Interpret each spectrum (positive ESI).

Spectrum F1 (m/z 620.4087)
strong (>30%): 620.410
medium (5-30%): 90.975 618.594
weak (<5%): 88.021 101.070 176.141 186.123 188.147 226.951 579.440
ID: No confident match or formula. Retention 23.2 min.

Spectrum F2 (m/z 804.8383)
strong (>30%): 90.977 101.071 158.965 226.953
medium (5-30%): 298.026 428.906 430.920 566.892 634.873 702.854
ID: Small ions: 101.071 C4H9N2O+. Retention 23.7 min.

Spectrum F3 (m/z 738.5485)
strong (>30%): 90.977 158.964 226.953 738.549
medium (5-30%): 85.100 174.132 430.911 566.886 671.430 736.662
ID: Unassigned. Retention 23.7 min.

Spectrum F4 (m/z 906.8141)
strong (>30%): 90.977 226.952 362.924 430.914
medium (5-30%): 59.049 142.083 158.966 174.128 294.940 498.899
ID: Small ions: 174.128 C12H16N+, 59.049 C3H7O+. Retention 26.0 min.

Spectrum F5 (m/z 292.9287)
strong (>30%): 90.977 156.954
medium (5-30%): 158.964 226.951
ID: Reads as inorganic or metal-containing ion. Estimated probability 0.80. Retention 27.4 min.

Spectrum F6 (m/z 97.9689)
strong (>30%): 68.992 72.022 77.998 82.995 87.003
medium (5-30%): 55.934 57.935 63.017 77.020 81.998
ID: Reads as inorganic or metal-containing ion. This scan alone may not settle the call. Estimated probability 0.72. Retention 27.5 min.

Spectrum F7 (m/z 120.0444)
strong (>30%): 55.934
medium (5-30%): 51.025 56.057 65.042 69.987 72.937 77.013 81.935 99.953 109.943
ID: Ion formula probably C7H6NO+. Some main peaks are unassigned, so the spectrum may be mixed. Retention 27.6 min.

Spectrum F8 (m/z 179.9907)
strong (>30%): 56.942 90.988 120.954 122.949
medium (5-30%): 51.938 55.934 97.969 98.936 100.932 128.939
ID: Reads as inorganic or metal-containing ion. Estimated probability 0.65. Retention 27.9 min.

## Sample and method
Source: Pseudomonas aeruginosa
Instrument: timsTOF Pro
Medium: LB medium
Strain: isolate ZG8510487
Extract: methanol
Material: bacterial cell pellet
Method: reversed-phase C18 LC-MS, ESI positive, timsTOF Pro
Time: grown to OD600 about 2
Study: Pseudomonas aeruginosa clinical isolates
